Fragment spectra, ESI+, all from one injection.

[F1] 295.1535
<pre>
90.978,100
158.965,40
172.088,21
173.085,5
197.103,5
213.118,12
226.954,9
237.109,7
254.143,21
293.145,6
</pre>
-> Reads as inorganic or metal-containing ion. Observed at 731 s.

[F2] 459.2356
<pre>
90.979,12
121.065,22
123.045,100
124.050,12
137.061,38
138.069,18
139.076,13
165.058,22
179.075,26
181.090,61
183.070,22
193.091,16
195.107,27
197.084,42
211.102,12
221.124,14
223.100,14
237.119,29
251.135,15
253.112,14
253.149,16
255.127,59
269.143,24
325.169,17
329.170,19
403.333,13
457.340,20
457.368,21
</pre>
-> Fragments with one fitting formula: 123.045 C7H7O2+. Formula: undetermined. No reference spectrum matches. Observed at 684 s.

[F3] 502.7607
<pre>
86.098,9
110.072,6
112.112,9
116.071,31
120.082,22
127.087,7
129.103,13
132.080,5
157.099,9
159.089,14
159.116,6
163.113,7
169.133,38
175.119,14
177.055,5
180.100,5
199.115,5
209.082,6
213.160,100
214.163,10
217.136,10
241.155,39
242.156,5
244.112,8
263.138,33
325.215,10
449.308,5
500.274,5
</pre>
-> Fragments with one fitting formula: 120.082 C8H10N+, 116.071 C5H10NO2+, 112.112 C7H14N+, 86.098 C5H12N+. Formula: undetermined. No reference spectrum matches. Observed at 248 s.

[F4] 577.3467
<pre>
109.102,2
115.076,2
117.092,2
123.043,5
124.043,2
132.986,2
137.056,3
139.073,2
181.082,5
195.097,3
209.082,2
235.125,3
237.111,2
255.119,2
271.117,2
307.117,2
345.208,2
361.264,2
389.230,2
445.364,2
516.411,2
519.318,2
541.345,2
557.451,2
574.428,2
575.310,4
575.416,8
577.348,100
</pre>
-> Fragments with one fitting formula: 117.092 C6H13O2+, 109.102 C8H13+. Formula: undetermined. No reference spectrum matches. Observed at 523 s.

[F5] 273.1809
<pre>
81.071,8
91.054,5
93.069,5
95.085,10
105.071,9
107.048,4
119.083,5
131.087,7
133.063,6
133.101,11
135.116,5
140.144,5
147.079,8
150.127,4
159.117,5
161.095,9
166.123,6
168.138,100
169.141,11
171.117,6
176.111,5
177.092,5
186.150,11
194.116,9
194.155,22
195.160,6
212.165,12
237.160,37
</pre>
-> Neutral losses: 2 H2O to 237.160. Fragments with one fitting formula: 140.144 C9H18N+, 133.101 C10H13+, 81.071 C6H9+. Formula candidates: C13H25N2O4+ 0.46. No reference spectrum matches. Observed at 234 s.

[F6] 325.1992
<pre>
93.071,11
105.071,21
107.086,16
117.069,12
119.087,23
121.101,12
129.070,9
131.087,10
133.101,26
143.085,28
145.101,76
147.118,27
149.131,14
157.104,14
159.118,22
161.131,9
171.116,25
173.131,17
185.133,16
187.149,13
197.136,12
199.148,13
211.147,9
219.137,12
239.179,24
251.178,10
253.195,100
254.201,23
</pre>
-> Fragments with one fitting formula: 159.118 C12H15+, 147.118 C11H15+, 145.101 C11H13+, 121.101 C9H13+, 105.071 C8H9+. Formula candidates: C22H29S+ 0.21. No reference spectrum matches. Observed at 292 s.

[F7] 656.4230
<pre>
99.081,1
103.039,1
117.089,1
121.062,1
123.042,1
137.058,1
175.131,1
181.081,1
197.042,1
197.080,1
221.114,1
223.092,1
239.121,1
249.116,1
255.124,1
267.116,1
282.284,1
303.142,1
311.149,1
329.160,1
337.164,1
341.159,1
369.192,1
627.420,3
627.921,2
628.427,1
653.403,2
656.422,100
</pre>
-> Neutral losses: CO to 628.427. Fragments with one fitting formula: 103.039 C4H7O3+. Formula: undetermined. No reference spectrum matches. Observed at 470 s.

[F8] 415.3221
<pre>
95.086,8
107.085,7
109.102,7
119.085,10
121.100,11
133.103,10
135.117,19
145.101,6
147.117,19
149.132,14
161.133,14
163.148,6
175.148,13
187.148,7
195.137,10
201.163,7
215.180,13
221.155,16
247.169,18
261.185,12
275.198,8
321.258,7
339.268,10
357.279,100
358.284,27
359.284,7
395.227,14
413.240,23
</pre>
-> Assigned ions: 357.279 C24H37O2+, 147.117 C11H15+, 135.117 C10H15+. [M+H-2H2O]+ of C27H46O5; a weak lead is CC(CCC(=O)OCCCO)C1CCC2C3CCC4CC(O)CCC4(C)C3CC(O)C12C or something close to it. Class: Steroids and steroid derivatives. Observed at 362 s.
Structure candidates, most likely first: CC(CCC(=O)OCCCO)C1CCC2C3CCC4CC(O)CCC4(C)C3CC(O)C12C as [M+H-2H2O]+: 0.23; CC(CCC(=O)OCCCO)C1CCC2C3C(O)CC4CC(O)CCC4(C)C3CCC12C as [M+H-2H2O]+: 0.14; C=CCOC(=O)CCC(C)C1CCC2C3CCC4CC(O)CCC4(C)C3CC(O)C12C as [M+H-H2O]+: 0.07; COCCOC(=O)CCC(C)C1CCC2C3CCC4CC(O)CCC4(C)C3CC(O)C12C as [M+H-2H2O]+: 0.03; none of these: 0.53

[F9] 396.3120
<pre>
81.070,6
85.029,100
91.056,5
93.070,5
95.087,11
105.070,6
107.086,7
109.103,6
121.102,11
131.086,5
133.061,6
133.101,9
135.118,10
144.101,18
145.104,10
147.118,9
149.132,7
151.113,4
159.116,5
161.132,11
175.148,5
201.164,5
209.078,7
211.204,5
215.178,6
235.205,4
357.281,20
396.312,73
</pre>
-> Main product ions: 161.132 C12H17+, 144.101 C7H14NO2+, 121.102 C9H13+, 85.029 C4H5O2+. Ion formula probably C23H42NO4+. Observed at 366 s.

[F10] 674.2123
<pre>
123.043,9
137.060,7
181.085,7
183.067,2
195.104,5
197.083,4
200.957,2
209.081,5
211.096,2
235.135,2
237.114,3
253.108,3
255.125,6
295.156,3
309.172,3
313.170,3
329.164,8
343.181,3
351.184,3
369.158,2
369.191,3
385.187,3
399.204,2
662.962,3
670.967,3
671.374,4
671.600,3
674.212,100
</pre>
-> Formula candidates: C32H36NO15+ 0.15; C25H40NO20+ 0.14. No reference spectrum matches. Observed at 719 s.

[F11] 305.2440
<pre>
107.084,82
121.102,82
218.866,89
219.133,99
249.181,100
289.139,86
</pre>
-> Neutral losses: C4H8 to 249.181. Ion formula probably C18H34NaO2+. This ion alone may not settle the call. Observed at 507 s.

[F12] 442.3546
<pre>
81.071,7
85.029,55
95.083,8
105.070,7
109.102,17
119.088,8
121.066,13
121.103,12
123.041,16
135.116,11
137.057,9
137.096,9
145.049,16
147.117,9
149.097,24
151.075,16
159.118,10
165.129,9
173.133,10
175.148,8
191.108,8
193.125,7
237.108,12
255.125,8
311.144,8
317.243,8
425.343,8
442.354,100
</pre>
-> Fragments with one fitting formula: 159.118 C12H15+, 149.097 C10H13O+, 121.066 C8H9O+, 109.102 C8H13+, 85.029 C4H5O2+. Formula: undetermined. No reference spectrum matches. Observed at 383 s.

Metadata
Sample origin: Mus musculus
Instrument: maXis
Study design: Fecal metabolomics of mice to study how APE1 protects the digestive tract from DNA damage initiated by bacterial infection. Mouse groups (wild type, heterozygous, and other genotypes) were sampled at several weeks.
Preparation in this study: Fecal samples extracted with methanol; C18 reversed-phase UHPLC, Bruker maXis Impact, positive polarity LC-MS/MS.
Material: feces
Method: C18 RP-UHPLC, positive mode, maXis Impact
Extract: methanol
Project: SEED Mouse Fecal
Repository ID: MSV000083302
